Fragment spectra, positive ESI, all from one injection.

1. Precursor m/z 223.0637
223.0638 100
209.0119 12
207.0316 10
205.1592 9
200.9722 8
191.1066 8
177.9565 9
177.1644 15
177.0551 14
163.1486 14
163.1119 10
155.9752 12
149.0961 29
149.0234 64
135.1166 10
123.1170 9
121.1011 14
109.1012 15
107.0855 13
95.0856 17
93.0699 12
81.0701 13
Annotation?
By mass alone: 107.0855 C8H11+, 95.0856 C7H11+, 93.0699 C7H9+, 81.0701 C6H9+. RT 9.9 min.

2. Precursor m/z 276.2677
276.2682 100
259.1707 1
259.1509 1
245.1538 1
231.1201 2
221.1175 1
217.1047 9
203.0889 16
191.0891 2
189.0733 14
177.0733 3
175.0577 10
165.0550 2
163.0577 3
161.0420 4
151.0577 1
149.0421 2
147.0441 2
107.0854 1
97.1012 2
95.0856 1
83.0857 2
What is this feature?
By mass alone: 97.1012 C7H13+, 95.0856 C7H11+, 83.0857 C6H11+. RT 10.1 min.

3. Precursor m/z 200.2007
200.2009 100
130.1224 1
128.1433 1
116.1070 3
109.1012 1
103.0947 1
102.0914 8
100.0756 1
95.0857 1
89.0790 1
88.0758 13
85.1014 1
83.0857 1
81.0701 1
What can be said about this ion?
By mass alone: 128.1433 C8H18N+, 88.0758 C4H10NO+, 83.0857 C6H11+. RT 10.1 min.

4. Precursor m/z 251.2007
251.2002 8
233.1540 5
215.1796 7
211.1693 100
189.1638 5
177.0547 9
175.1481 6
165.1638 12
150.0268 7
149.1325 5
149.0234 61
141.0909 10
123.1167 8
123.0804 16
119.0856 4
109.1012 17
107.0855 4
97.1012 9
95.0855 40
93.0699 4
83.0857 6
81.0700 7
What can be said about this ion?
By mass alone: 109.1012 C8H13+, 97.1012 C7H13+, 95.0855 C7H11+, 83.0857 C6H11+, 81.0700 C6H9+. RT 10.1 min.

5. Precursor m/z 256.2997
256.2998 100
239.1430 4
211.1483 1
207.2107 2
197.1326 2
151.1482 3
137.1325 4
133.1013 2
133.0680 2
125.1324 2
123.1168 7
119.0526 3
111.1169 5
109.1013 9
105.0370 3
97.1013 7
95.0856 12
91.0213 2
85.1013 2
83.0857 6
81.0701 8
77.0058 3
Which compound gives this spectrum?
By mass alone: 85.1013 C6H13+. RT 10.1 min.

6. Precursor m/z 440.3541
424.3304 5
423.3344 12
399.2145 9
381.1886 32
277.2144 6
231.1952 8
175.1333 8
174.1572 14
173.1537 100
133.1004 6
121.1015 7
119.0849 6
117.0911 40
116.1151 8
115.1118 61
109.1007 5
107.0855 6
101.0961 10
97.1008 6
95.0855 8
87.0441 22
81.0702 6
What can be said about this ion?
By mass alone: 121.1015 C9H13+, 107.0855 C8H11+, 97.1008 C7H13+, 95.0855 C7H11+, 87.0441 C4H7O2+, 81.0702 C6H9+. RT 10.0 min.

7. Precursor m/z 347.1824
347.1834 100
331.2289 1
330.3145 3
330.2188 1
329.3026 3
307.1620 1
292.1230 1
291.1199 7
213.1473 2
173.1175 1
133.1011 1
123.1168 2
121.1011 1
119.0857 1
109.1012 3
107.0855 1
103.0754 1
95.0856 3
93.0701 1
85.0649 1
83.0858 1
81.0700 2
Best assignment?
By mass alone: 133.1011 C10H13+, 123.1168 C9H15+, 119.0857 C9H11+, 109.1012 C8H13+, 107.0855 C8H11+, 95.0856 C7H11+, 93.0701 C7H9+, 83.0858 C6H11+, 81.0700 C6H9+. RT 10.1 min.

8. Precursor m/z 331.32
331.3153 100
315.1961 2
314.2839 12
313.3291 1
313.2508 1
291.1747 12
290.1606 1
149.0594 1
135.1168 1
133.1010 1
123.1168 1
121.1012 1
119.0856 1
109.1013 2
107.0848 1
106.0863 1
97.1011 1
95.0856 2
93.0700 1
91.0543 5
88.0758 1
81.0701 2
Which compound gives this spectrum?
By mass alone: 123.1168 C9H15+, 121.1012 C9H13+, 119.0856 C9H11+, 109.1013 C8H13+, 106.0863 C4H12NO2+, 97.1011 C7H13+, 95.0856 C7H11+, 93.0700 C7H9+, 91.0543 C7H7+, 88.0758 C4H10NO+, 81.0701 C6H9+. Often a marker: 91.0543 (benzyl or tropylium); isomers are possible. RT 10.0 min.

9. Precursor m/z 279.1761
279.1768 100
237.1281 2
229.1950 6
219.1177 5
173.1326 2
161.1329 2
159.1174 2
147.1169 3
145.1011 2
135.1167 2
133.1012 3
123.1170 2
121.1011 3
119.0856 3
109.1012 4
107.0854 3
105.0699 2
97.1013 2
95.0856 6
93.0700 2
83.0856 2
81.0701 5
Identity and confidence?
By mass alone: 161.1329 C12H17+, 159.1174 C12H15+, 147.1169 C11H15+, 145.1011 C11H13+, 133.1012 C10H13+, 123.1170 C9H15+, 121.1011 C9H13+, 119.0856 C9H11+, 109.1012 C8H13+, 105.0699 C8H9+, 97.1013 C7H13+, 95.0856 C7H11+, 93.0700 C7H9+, 83.0856 C6H11+, 81.0701 C6H9+. RT 10.0 min.

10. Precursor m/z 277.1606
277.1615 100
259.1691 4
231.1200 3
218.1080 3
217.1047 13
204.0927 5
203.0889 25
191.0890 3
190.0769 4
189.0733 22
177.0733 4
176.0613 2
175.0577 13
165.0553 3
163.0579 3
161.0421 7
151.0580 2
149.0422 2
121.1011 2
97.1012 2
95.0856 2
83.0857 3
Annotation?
By mass alone: 121.1011 C9H13+, 97.1012 C7H13+, 95.0856 C7H11+, 83.0857 C6H11+. RT 10.1 min.

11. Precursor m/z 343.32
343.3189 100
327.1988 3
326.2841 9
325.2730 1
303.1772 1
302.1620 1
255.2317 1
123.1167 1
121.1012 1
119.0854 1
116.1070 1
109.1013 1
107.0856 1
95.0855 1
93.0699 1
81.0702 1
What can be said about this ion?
By mass alone: 121.1012 C9H13+, 109.1013 C8H13+, 107.0856 C8H11+, 95.0855 C7H11+, 93.0699 C7H9+, 81.0702 C6H9+. RT 9.9 min.

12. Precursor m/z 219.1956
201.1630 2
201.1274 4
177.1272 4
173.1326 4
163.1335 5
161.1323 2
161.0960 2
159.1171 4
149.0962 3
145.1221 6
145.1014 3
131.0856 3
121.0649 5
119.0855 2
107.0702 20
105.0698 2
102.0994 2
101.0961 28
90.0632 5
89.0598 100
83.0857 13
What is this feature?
By mass alone: 107.0702 C4H11O3+, 89.0598 C4H9O2+. Often a marker: 89.0598 (polyethylene glycol unit); isomers are possible. RT 9.9 min.

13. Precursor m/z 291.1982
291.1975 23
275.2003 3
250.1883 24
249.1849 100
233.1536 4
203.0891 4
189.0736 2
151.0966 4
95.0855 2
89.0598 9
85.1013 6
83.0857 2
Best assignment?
By mass alone: 89.0598 C4H9O2+, 85.1013 C6H13+. RT 10.1 min.

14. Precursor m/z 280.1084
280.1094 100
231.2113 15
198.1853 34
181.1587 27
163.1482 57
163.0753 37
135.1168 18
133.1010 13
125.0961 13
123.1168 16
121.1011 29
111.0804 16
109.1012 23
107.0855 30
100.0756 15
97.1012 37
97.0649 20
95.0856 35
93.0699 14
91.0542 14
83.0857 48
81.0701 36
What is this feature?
By mass alone: 163.1482 C12H19+, 135.1168 C10H15+, 123.1168 C9H15+, 121.1011 C9H13+, 109.1012 C8H13+, 107.0855 C8H11+, 97.1012 C7H13+, 95.0856 C7H11+, 93.0699 C7H9+, 91.0542 C7H7+, 83.0857 C6H11+, 81.0701 C6H9+. Often a marker: 91.0542 (benzyl or tropylium); isomers are possible. RT 9.9 min.

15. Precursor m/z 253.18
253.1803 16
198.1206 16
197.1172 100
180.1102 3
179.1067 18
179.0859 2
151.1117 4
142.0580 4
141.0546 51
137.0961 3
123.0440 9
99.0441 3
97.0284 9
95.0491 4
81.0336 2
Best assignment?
No confident match or formula. RT 9.9 min.

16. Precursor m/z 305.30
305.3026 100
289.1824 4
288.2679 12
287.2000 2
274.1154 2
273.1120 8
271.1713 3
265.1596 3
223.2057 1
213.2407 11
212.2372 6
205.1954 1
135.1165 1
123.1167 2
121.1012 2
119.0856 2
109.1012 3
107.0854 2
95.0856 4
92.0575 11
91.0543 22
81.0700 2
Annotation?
Tentatively Benzododecinium, CCCCCCCCCCCC[N+](C)(C)Cc1ccccc1 or a related isomer (C21H38N, [M]+). The selected precursor is its M+1 isotope peak. RT 9.9 min.

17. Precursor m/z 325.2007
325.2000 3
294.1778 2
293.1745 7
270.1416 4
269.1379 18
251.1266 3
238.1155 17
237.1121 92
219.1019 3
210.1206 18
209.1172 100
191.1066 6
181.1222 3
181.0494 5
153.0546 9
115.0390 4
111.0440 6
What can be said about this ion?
Unknown. RT 10.1 min.

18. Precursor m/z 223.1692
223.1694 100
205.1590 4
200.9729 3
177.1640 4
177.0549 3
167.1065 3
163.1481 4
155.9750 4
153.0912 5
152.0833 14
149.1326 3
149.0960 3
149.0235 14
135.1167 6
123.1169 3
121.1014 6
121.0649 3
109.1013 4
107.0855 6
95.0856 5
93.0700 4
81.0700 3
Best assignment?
By mass alone: 163.1481 C12H19+, 149.1326 C11H17+, 123.1169 C9H15+, 121.1014 C9H13+, 109.1013 C8H13+, 107.0855 C8H11+, 95.0856 C7H11+, 93.0700 C7H9+, 81.0700 C6H9+. RT 10.1 min.

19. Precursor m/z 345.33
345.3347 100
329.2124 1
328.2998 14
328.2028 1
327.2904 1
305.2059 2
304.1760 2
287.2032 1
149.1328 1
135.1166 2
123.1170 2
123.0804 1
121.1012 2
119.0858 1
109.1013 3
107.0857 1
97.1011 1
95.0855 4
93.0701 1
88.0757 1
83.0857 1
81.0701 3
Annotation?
By mass alone: 149.1328 C11H17+, 123.1170 C9H15+, 121.1012 C9H13+, 119.0858 C9H11+, 109.1013 C8H13+, 107.0857 C8H11+, 97.1011 C7H13+, 95.0855 C7H11+, 93.0701 C7H9+, 88.0757 C4H10NO+, 83.0857 C6H11+, 81.0701 C6H9+. RT 10.2 min.

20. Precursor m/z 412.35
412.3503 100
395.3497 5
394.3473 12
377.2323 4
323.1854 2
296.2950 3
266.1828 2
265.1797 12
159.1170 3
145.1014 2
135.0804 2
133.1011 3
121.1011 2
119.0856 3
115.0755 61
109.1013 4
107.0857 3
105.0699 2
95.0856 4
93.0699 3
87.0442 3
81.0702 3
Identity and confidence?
By mass alone: 109.1013 C8H13+, 95.0856 C7H11+. RT 10.2 min.

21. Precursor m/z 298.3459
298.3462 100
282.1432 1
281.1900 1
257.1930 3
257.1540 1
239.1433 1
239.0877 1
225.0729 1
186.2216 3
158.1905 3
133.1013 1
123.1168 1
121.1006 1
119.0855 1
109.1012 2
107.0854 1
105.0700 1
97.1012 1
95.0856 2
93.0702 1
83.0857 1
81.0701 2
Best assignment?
By mass alone: 158.1905 C10H24N+, 97.1012 C7H13+, 95.0856 C7H11+, 93.0702 C7H9+, 83.0857 C6H11+, 81.0701 C6H9+. RT 10.1 min.

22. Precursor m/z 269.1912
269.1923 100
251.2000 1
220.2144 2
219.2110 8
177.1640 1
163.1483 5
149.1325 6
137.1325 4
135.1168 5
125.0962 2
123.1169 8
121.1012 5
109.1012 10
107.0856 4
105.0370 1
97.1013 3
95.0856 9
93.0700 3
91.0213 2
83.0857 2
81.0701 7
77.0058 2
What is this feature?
By mass alone: 163.1483 C12H19+, 149.1325 C11H17+, 137.1325 C10H17+, 135.1168 C10H15+, 123.1169 C9H15+, 121.1012 C9H13+, 109.1012 C8H13+, 107.0856 C8H11+, 97.1013 C7H13+, 95.0856 C7H11+, 93.0700 C7H9+, 83.0857 C6H11+, 81.0701 C6H9+. RT 10.2 min.

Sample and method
Source given for the study: environmental samples
Mass spectrometer: Q Exactive
Preparation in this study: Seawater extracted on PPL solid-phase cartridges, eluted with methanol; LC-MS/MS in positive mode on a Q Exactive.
Extract: PPL solid-phase extraction
Method: positive mode
Material: seawater dissolved organic matter
Data set: Marine DOM Hawaii K-Bay Survey
Repository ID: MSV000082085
